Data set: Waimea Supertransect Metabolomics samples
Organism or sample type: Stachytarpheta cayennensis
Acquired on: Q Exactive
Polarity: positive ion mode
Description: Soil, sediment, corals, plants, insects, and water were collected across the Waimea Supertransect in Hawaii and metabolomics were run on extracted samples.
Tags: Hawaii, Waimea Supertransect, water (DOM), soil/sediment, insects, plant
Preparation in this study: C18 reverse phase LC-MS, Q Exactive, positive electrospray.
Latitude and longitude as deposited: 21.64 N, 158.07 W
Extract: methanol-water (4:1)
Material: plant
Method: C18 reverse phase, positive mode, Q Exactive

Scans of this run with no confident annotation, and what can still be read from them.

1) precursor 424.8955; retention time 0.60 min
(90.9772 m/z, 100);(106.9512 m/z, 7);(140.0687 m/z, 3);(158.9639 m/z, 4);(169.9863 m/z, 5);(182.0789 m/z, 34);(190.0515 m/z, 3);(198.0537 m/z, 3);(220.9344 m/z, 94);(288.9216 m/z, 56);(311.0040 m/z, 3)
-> Reads as inorganic or metal-containing ion. This scan alone may not settle the call. Estimated probability 0.70.

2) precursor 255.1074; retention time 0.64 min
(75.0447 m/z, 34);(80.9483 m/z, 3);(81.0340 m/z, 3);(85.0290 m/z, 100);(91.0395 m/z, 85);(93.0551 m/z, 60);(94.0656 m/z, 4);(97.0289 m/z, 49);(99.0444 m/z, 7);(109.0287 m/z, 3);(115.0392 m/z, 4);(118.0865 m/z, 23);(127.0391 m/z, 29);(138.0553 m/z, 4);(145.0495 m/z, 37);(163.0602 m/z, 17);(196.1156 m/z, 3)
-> Tentatively OCC(O)COC1OC(CO)C(O)C(O)C1O or a related isomer (C9H18O8, [M+H]+). Estimated probability 0.52.
Candidates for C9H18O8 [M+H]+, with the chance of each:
  OCC(O)COC1OC(CO)C(O)C(O)C1O (52%)
  2-(alpha-galactosyl)glycerol, OCC(CO)OC1OC(CO)C(O)C(O)C1O (23%)
  OCC(O)COC1(O)COC(C(O)CO)C1O (3%)
  none of these (22%)
Peak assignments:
  75.0447 C3H7O2+ (loss of C6H12O6)
  85.0290 C4H5O2+ (loss of C5H14O6)
  91.0395 C3H7O3+ (loss of C6H12O5)
  93.0551 C3H9O3+ (loss of C6H10O5)
  97.0289 C5H5O2+ (loss of C4H14O6)
  99.0444 C5H7O2+ (loss of C4H12O6)
  127.0391 C6H7O3+ (loss of C3H12O5)
  145.0495 C6H9O4+ (loss of C3H10O4)
  163.0602 C6H11O5+ (loss of C3H8O3)

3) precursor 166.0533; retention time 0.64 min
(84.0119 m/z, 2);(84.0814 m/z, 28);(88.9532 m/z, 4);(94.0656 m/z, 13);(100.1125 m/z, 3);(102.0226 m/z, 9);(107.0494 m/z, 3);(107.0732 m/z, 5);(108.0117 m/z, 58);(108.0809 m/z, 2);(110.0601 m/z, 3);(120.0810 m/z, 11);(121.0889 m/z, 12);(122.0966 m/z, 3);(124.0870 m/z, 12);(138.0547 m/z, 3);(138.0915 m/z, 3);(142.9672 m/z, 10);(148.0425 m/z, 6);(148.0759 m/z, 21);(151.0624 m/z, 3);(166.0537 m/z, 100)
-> Ion C5H12NO3S+, likely [M+H]+ of C5H11NO3S; structure open. Likely class: Organic sulfonic acids and derivatives. Estimated probability 0.71.
Candidates, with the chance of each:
  2-(1-hydroxypropan-2-ylamino)ethanesulfonic acid, CC(CO)NCCS(=O)(=O)O as [M+H-H2O]+ (18%)
  2-(prop-2-enylamino)ethanesulfonic acid, C=CCNCCS(=O)(=O)O as [M+H]+ (15%)
  none of these (67%)
Peak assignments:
  84.0814 C5H10N+ (loss of H2O3S)
  108.0117 C2H6NO2S+ (loss of C3H6O)
  148.0425 C5H10NO2S+ (loss of H2O)
  166.0537 precursor

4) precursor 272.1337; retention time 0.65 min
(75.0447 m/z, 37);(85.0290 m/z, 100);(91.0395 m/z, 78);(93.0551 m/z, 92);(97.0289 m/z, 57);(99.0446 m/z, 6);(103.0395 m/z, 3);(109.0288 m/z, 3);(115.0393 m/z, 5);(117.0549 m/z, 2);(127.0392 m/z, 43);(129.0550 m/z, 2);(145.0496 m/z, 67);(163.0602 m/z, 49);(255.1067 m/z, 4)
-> Tentatively 2-(alpha-galactosyl)glycerol, OCC(CO)OC1OC(CO)C(O)C(O)C1O or a related isomer (C9H18O8, [M+NH4]+). Likely class: Glycerolipids. Estimated probability 0.60.
Candidates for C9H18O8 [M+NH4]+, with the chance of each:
  2-(alpha-galactosyl)glycerol, OCC(CO)OC1OC(CO)C(O)C(O)C1O (60%)
  OCC(O)COC1OC(CO)C(O)C(O)C1O (19%)
  none of these (21%)
Peak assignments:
  75.0447 C3H7O2+ (loss of C6H15NO6)
  85.0290 C4H5O2+ (loss of C5H17NO6)
  91.0395 C3H7O3+ (loss of C6H15NO5)
  93.0551 C3H9O3+ (loss of C6H13NO5)
  97.0289 C5H5O2+ (loss of C4H17NO6)
  99.0446 C5H7O2+ (loss of C4H15NO6)
  115.0393 C5H7O3+ (loss of C4H15NO5)
  127.0392 C6H7O3+ (loss of C3H15NO5)
  145.0496 C6H9O4+ (loss of C3H13NO4)
  163.0602 C6H11O5+ (loss of C3H11NO3)

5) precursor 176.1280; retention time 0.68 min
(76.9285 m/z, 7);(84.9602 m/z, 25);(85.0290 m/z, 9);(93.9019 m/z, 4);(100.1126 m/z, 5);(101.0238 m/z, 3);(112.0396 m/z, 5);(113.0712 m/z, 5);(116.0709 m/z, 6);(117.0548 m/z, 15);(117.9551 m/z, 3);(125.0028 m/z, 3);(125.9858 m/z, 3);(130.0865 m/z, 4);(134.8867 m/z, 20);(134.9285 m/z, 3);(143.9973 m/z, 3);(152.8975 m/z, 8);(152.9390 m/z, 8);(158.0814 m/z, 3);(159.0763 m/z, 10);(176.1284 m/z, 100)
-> Best ion formula, uncertain: C8H18NO3+.

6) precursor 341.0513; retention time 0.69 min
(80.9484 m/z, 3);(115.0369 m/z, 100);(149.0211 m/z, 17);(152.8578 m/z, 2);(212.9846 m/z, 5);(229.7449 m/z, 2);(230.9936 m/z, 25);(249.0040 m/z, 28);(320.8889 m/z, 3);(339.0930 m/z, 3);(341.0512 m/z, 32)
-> Likely O=S(=O)(O)CC1OC(OCC(O)CO)C(O)C(O)C1O or a close isomer (C9H18O10S, [M+Na]+). Likely class: Glycerolipids. Estimated probability 0.70.
Candidates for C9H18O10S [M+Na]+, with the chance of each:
  O=S(=O)(O)CC1OC(OCC(O)CO)C(O)C(O)C1O (70%)
  O=S(=O)(O)CC1OC(OC(CO)CO)C(O)C(O)C1O (13%)
  none of these (17%)
Peak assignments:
  115.0369 C3H8NaO3+
  249.0040 C6H10NaO7S+ (loss of C3H8O3)
  341.0512 precursor

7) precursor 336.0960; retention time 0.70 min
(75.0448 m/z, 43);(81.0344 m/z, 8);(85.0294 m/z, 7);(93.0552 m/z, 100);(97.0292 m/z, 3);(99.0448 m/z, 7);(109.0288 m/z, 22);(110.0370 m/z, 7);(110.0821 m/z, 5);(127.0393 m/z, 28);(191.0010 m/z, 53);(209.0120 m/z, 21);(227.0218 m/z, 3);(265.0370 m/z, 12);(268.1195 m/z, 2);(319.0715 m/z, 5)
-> Tentatively O=S(=O)(O)CC1OC(OCC(O)CO)C(O)C(O)C1O or a related isomer (C9H18O10S, [M+NH4]+). Likely class: Glycerolipids. Estimated probability 0.68.
Candidates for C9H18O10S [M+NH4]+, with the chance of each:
  O=S(=O)(O)CC1OC(OCC(O)CO)C(O)C(O)C1O (68%)
  O=S(=O)(O)CC1OC(OC(CO)CO)C(O)C(O)C1O (9%)
  none of these (23%)
Peak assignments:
  75.0448 C3H7O2+
  81.0344 C5H5O+
  85.0294 C4H5O2+
  93.0552 C3H9O3+
  99.0448 C5H7O2+
  109.0288 C6H5O2+
  127.0393 C6H7O3+
  191.0010 C6H7O5S+ (loss of C3H15NO5)
  209.0120 C6H9O6S+ (loss of C3H13NO4)
  265.0370 C9H13O7S+ (loss of H9NO3)
  319.0715 C9H19O10S+ (loss of NH3)

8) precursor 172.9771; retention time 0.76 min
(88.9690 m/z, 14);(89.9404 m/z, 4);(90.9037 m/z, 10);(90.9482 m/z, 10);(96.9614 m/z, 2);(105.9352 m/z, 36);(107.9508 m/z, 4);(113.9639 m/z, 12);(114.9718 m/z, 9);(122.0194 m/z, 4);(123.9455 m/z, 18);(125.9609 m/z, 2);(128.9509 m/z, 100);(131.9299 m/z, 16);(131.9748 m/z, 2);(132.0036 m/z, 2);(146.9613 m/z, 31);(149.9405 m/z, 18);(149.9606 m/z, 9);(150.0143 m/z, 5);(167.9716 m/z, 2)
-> Reads as inorganic or metal-containing ion. Estimated probability 0.80.

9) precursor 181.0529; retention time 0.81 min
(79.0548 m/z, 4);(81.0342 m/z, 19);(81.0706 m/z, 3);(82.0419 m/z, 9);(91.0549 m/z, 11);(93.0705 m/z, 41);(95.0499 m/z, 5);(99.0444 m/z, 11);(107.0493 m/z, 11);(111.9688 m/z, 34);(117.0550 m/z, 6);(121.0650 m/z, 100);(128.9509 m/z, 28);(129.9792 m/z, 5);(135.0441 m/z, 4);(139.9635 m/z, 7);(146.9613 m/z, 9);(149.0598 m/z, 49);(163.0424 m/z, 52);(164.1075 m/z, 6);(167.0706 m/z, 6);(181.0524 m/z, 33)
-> Best ion formula, uncertain: C6H13O4S+. The call may need more than this one scan. Much of the strong signal is not assigned to this ion.

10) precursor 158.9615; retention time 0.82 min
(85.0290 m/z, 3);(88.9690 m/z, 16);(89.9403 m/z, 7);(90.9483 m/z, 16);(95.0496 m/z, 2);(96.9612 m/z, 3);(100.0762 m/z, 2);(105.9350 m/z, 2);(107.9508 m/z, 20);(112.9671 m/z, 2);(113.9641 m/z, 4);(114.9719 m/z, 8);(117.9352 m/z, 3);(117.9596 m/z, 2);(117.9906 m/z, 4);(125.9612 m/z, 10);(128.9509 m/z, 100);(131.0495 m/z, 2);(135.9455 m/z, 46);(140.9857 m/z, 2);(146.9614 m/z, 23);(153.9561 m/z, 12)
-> Reads as inorganic or metal-containing ion. Estimated probability 0.80.

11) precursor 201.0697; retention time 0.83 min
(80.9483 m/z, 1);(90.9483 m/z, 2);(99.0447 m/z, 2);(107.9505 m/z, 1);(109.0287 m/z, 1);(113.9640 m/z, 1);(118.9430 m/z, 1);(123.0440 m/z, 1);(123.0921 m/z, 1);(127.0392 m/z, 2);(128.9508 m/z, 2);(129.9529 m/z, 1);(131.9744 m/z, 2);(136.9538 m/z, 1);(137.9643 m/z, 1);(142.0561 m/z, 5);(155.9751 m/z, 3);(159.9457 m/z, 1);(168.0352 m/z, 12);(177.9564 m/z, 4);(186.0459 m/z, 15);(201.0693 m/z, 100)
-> Ion C8H13N2O2S+, likely [M+H]+ of C8H12N2O2S; structure open. This scan alone may not settle the call. Estimated probability 0.81.
Peak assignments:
  99.0447 C5H7O2+ (loss of C3H6N2S)
  109.0287 C6H5O2+ (loss of C2H8N2S)
  113.9640 C3NO2S+ (loss of C5H13N)
  123.0440 C7H7O2+ (loss of CH6N2S)
  123.0921 C7H11N2+ (loss of CH2O2S)
  168.0352 C7H8N2OS+•
  186.0459 C7H10N2O2S+•
  201.0693 precursor

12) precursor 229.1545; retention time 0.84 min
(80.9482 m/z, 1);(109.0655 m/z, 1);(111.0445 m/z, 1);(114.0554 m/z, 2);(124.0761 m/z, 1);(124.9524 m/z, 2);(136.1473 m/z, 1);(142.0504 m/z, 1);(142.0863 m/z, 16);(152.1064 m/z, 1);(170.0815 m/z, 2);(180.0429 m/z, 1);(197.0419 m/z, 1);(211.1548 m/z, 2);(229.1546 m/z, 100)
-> [M+H]+ of C11H20N2O3; best candidate, uncertain: Tmap, CC(C(=O)N1CCCC1C(=O)[O-])[N+](C)(C)C. Estimated probability 0.67.
Candidates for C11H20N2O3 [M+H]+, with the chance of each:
  Tmap, CC(C(=O)N1CCCC1C(=O)[O-])[N+](C)(C)C (67%)
  none of these (33%)
Peak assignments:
  109.0655 C7H9O+ (loss of C4H12N2O2)
  111.0445 C6H7O2+ (loss of C5H14N2O)
  114.0554 C5H8NO2+ (loss of C6H13NO)
  124.0761 C7H10NO+ (loss of C4H11NO2)
  142.0504 C6H8NO3+ (loss of C5H13N)
  142.0863 C7H12NO2+ (loss of C4H9NO)
  152.1064 C9H14NO+ (loss of C2H7NO2)
  170.0815 C8H12NO3+ (loss of C3H9N)
  229.1546 precursor

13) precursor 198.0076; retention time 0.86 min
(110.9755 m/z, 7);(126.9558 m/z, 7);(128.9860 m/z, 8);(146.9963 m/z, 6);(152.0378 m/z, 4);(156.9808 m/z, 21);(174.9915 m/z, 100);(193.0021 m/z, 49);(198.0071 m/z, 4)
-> Reads as metal adduct ion. Estimated probability 0.61.

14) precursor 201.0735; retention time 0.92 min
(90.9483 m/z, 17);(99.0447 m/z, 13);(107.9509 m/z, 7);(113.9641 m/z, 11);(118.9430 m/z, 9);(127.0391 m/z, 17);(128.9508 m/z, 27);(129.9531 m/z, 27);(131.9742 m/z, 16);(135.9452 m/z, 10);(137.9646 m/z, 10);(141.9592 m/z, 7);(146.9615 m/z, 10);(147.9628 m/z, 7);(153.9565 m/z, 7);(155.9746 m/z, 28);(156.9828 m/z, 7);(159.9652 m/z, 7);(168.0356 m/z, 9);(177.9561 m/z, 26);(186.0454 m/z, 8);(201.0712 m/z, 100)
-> Reads as inorganic or metal-containing ion. This scan alone may not settle the call. Estimated probability 0.78.

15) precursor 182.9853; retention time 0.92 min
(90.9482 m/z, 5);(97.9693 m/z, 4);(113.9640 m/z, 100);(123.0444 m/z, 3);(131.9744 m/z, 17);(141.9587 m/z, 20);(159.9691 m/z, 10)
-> Reads as inorganic or metal-containing ion. Estimated probability 0.80.

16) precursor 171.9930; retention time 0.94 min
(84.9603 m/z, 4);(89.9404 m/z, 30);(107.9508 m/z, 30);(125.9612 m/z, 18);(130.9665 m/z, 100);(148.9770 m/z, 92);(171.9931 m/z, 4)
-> Reads as inorganic or metal-containing ion. Estimated probability 0.80.

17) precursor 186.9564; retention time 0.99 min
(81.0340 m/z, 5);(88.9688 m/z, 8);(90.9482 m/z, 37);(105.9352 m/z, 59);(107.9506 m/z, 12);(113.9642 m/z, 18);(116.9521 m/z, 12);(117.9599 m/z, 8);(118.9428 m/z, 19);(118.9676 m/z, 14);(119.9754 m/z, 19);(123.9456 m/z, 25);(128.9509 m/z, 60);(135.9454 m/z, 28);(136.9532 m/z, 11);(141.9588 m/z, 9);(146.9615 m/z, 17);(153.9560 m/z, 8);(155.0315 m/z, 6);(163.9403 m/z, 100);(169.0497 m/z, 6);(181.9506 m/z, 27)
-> Reads as inorganic or metal-containing ion. Estimated probability 0.80.

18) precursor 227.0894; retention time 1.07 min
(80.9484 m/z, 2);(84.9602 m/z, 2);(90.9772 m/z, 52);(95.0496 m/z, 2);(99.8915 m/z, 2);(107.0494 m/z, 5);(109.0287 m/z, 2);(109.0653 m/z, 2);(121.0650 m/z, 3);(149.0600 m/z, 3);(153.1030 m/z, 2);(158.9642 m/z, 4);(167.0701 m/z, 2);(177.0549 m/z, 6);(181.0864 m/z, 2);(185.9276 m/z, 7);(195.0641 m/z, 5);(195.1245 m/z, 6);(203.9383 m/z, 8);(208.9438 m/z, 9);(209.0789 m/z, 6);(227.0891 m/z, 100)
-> Best ion formula, uncertain: C9H16NaO5+.

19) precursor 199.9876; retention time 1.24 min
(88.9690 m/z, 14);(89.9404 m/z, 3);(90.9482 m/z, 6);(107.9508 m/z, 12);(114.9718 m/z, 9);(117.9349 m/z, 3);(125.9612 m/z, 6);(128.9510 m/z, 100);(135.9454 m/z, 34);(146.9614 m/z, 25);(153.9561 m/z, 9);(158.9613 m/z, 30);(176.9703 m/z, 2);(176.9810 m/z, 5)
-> Reads as inorganic or metal-containing ion. Estimated probability 0.80.

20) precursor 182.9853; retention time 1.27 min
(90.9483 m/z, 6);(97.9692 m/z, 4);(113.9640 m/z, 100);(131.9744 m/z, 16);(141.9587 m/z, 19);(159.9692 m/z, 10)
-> Reads as inorganic or metal-containing ion. Estimated probability 0.80.

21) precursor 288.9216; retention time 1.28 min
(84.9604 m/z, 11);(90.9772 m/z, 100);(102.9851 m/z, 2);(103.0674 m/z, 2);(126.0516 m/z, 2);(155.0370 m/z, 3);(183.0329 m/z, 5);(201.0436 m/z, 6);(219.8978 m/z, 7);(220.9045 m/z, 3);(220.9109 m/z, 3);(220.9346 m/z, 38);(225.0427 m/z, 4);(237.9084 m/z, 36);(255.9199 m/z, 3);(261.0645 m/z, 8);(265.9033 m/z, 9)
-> Reads as inorganic or metal-containing ion. Estimated probability 0.80.

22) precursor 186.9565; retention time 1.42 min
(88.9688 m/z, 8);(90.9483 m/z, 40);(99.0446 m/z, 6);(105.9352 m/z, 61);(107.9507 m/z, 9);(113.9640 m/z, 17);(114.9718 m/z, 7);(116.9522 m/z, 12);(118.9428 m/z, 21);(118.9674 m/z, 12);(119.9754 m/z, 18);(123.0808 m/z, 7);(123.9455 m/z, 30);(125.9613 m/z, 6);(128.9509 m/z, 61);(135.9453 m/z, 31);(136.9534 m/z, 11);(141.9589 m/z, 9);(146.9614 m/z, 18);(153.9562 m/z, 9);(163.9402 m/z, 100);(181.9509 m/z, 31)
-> Reads as inorganic or metal-containing ion. Estimated probability 0.80.
